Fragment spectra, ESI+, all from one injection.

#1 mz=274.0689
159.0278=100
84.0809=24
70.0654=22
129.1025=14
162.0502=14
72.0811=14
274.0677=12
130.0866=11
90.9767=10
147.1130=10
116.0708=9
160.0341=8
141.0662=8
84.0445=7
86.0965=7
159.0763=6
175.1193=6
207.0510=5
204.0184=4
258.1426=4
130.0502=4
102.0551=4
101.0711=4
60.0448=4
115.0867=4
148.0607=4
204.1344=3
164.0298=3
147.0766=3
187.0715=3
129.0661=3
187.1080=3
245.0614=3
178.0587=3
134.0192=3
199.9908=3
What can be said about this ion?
Fragments with one fitting formula: 116.0708 C5H10NO2+, 86.0965 C5H12N+, 84.0809 C5H10N+, 84.0445 C4H6NO+, 72.0811 C4H10N+, 70.0654 C4H8N+. Commonly read as 84.0809 (lysine or pipecolate immonium), 70.0654 (proline immonium), though other structures fit. No confident formula. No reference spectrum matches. RT = 0.3 min

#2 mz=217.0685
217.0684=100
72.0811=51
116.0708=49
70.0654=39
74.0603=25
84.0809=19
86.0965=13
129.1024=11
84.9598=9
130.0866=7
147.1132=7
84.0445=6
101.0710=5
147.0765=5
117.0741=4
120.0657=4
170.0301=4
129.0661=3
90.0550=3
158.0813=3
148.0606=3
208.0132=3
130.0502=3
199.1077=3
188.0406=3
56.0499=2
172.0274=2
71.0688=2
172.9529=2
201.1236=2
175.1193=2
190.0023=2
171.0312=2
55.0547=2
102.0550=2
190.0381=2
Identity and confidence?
Fragments with one fitting formula: 101.0710 C4H9N2O+, 84.0445 C4H6NO+, 74.0603 C3H8NO+, 70.0654 C4H8N+. Commonly read as 70.0654 (proline immonium), though other structures fit. No confident formula. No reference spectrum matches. RT = 0.4 min

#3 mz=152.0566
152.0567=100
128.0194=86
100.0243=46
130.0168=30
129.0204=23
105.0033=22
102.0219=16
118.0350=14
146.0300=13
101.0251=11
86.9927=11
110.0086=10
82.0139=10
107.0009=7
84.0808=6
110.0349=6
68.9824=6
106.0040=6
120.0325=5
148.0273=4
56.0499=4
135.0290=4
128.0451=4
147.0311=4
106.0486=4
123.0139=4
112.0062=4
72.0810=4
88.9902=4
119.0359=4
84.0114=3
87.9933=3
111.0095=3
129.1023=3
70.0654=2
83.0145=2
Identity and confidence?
The ion is C5H6N5O+. Some main peaks are unassigned, so the spectrum may be mixed. RT = 0.4 min

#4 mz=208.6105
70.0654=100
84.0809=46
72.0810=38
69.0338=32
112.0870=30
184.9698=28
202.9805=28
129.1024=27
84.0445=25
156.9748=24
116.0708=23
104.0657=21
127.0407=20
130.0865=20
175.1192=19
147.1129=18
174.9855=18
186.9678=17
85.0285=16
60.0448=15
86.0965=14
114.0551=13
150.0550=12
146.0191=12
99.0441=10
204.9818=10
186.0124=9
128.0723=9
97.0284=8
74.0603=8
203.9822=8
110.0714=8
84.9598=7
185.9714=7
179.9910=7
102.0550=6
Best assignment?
No confident formula. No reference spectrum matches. RT = 0.4 min

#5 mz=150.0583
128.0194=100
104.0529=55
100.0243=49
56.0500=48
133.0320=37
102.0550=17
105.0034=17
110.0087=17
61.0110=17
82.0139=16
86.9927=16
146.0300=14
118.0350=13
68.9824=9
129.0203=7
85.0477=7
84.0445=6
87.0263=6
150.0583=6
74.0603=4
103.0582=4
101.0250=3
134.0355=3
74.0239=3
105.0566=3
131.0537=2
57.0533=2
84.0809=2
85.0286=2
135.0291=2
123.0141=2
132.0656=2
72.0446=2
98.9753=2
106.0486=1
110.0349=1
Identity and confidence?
The ion is C5H12NO2S+. Some main peaks are unassigned, so the spectrum may be mixed. RT = 0.4 min

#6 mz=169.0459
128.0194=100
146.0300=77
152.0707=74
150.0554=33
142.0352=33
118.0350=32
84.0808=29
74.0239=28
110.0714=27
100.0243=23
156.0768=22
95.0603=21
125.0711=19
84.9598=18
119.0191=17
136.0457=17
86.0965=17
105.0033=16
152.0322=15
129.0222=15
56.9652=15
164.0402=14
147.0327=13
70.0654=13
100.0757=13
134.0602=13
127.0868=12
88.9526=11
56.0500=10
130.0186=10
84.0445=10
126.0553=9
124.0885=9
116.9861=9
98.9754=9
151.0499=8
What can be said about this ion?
Neutral losses: HCN to 142.0352. No confident formula. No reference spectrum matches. RT = 0.4 min

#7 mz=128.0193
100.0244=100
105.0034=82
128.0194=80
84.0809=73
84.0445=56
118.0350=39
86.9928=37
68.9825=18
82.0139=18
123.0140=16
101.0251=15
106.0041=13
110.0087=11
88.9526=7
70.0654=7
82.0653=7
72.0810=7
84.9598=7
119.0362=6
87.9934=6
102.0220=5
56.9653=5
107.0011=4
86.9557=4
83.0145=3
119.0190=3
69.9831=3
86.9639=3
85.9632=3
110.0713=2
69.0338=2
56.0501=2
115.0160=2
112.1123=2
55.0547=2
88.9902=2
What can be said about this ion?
Reads as magnesium adduct ion (MgC3H6NO3+). Estimated probability 0.86. RT = 0.4 min

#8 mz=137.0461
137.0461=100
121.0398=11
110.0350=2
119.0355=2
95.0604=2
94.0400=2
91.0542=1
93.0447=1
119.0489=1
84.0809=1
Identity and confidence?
Likely formula C5H4N4O ([M+H]+, ion C5H5N4O+). RT = 0.4 min

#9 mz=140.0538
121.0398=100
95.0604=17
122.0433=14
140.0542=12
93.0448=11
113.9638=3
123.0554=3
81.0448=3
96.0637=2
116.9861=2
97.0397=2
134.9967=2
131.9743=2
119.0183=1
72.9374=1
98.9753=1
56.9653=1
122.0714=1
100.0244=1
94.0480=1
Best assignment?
[M+H]+ of C6H6N2O2, probably Urocanic acid, O=C(O)C=Cc1cnc[nH]1. Likely class: Azoles. The selected precursor is its M+1 isotope peak. Estimated probability 0.75. RT = 0.4 min

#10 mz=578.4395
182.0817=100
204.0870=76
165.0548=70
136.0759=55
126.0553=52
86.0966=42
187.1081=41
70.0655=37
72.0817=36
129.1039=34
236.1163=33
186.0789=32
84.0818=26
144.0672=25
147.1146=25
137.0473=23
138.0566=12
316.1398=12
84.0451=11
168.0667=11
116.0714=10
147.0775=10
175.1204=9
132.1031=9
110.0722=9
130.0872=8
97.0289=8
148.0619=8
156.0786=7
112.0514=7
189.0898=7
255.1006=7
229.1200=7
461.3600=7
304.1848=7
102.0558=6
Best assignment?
Fragments with one fitting formula: 132.1031 C6H14NO2+, 130.0872 C6H12NO2+, 116.0714 C5H10NO2+, 102.0558 C4H8NO2+, 86.0966 C5H12N+, 84.0818 C5H10N+, 84.0451 C4H6NO+, 72.0817 C4H10N+, 70.0655 C4H8N+. Commonly read as 86.0966 (leucine or isoleucine immonium), 84.0818 (lysine or pipecolate immonium), 70.0655 (proline immonium), though other structures fit. No confident formula. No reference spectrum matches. RT = 0.4 min

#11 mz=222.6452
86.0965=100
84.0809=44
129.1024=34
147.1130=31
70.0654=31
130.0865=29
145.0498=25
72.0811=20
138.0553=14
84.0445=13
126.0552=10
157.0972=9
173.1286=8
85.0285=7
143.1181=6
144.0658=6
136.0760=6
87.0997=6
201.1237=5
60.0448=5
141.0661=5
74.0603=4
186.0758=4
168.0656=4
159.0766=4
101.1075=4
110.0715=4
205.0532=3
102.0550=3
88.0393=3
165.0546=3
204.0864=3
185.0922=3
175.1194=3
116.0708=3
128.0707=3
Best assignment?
No confident formula. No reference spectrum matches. RT = 0.5 min

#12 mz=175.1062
159.0765=100 C6H11N2O3+ (CH4 lost)
70.0654=100 C4H8N+
72.0810=90 C4H10N+
129.1024=67 C6H13N2O+ (CH2O2 lost)
113.0710=66 C5H9N2O+ (C2H6O2 lost)
118.0864=59 C5H12NO2+ (C2H3NO lost)
116.0707=48 C5H10NO2+ (C2H5NO lost)
60.0561=34
115.0867=23 C5H11N2O+ (C2H4O2 lost)
130.0977=15
114.0551=13 C5H8NO2+ (C2H7NO lost)
158.0924=12
84.0809=8 C5H10N+ (C2H5NO3 lost)
120.0809=6
87.0441=6 C4H7O2+ (C3H8N2O lost)
60.0448=6 C2H6NO+
112.0871=5
130.1227=5
130.1062=5
86.0964=5 C5H12N+ (C2H3NO3 lost)
130.0866=5 C6H12NO2+ (CH3NO lost)
119.0899=4
73.0844=4
104.0716=4
71.0687=3
71.0606=3
141.0660=3
160.0799=3
117.0739=3
147.1131=3
157.1085=3
86.0601=3
104.0655=3
128.1074=2
55.0547=2
57.0452=2
What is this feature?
Tentatively Gly-Val, CC(C)C(NC(=O)CN)C(=O)O or a related isomer (C7H14N2O3, [M+H]+). Likely class: Carboxylic acids and derivatives. Estimated probability 0.59. RT = 0.5 min.
Possible structures for C7H14N2O3 [M+H]+ (probability): Gly-Val, CC(C)C(NC(=O)CN)C(=O)O 45%; something else 55%

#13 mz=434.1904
434.1891=100 precursor
169.0973=43 C8H13N2O2+
72.0810=28 C4H10N+
201.0696=25
127.0868=16 C6H11N2O+
137.0461=13
323.1568=12 C12H27N4O2S2+
70.0654=10 C4H8N+
86.0965=7 C5H12N+
416.1782=7 C17H30N5O3S2+ (H2O lost)
306.1303=6 C12H24N3O2S2+
183.1131=5 C9H15N2O2+
240.1705=5 C12H22N3O2+
257.1971=5 C12H25N4O2+
112.1121=5 C7H14N+
272.1424=5 C12H22N3O2S+
84.0809=4 C5H10N+
392.1790=4 C15H30N5O3S2+ (C2H2O lost)
112.0394=4 C5H6NO2+
235.0570=4
159.0587=4 C6H11N2OS+
170.1012=4
151.0867=3 C8H11N2O+
374.1680=3 C15H28N5O2S2+ (C2H4O2 lost)
266.0989=3 C9H20N3O2S2+
129.1387=3 C7H17N2+
217.0824=3 C9H17N2S2+
110.0965=3 C7H12N+
110.0715=3 C5H8N3+
417.1649=3 C17H29N4O4S2+ (NH3 lost)
304.1143=2 C12H22N3O2S2+
198.1604=2 C10H20N3O+
202.0725=2
289.1685=2 C12H25N4O2S+
75.0919=2 C3H11N2+
252.0834=2
Best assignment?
Likely formula C17H31N5O4S2 ([M+H]+, ion C17H32N5O4S2+). Likely class: Carboxylic acids and derivatives. Estimated probability 0.86. RT = 0.5 min

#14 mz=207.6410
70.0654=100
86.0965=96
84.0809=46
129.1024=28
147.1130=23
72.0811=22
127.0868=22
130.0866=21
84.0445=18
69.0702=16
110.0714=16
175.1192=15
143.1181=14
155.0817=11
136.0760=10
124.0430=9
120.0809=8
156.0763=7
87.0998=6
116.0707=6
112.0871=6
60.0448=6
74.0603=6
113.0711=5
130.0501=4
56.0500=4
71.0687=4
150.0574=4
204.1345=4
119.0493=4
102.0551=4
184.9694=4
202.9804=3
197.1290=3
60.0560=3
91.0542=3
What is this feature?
No confident formula. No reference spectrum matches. RT = 0.5 min

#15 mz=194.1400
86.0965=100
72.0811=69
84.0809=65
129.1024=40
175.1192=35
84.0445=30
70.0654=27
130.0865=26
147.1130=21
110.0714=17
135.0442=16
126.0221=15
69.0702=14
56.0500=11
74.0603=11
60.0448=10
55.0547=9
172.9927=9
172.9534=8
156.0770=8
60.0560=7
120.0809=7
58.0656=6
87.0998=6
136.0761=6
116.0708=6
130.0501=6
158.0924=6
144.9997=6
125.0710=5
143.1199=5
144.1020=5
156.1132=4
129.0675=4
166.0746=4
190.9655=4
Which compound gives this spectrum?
Fragments with one fitting formula: 120.0809 C8H10N+, 86.0965 C5H12N+, 74.0603 C3H8NO+, 72.0811 C4H10N+, 60.0448 C2H6NO+, 58.0656 C3H8N+. Commonly read as 86.0965 (leucine or isoleucine immonium), though other structures fit. Ranked ion formulas (unconfirmed): C8H20NO4+ 0.16. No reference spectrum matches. RT = 0.5 min

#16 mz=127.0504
127.0504=100 precursor
110.0238=28 C5H4NO2+ (NH3 lost)
84.9598=12
84.0445=11 C4H6NO+ (HNCO lost)
109.0398=8 C5H5N2O+ (H2O lost)
100.0244=5
82.0652=5
105.0034=5
102.9703=3
84.0808=3
108.0114=3
118.0350=3
56.9652=2
82.0289=2 C4H4NO+ (CH3NO lost)
56.0500=2 C3H6N+ (C2HNO2 lost)
111.0271=2
120.9810=2
86.9927=1
123.0140=1
100.0758=1
110.0600=1
81.0337=1
55.9349=1
55.0547=1
54.0342=1
69.0338=1
72.0810=1
85.9632=1
81.0700=1
85.0475=1
70.0654=1
82.0139=1
81.0448=1
83.0493=1
68.9825=1
85.0284=1
Identity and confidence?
[M+H]+ of C5H6N2O2, probably Thymine, Cc1cnc(O)nc1O. Likely class: Diazines. Estimated probability 0.87. RT = 0.5 min.
Possible structures for C5H6N2O2 [M+H]+ (probability): Thymine, Cc1cnc(O)nc1O 87%; something else 13%

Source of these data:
Sample origin: Mus musculus
MS platform: Q-Exactive
Study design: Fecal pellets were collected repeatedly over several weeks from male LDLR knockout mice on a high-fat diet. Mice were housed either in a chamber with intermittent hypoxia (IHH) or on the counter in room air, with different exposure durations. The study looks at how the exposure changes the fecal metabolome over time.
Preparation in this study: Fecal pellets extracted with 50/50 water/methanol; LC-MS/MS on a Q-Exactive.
Setting: In chamber
Medium: high-fat diet
Time: collection 13
Material: feces
Cage: 5
Genotype: LDLR knockout
Latitude and longitude as deposited: 32.84 N, 117.26 W
Extract: 50/50 water/methanol
Treatment: intermittent hypoxia (IHH)
Dose: 6 weeks
Study: Mouse Fecal Metabolites
Accession: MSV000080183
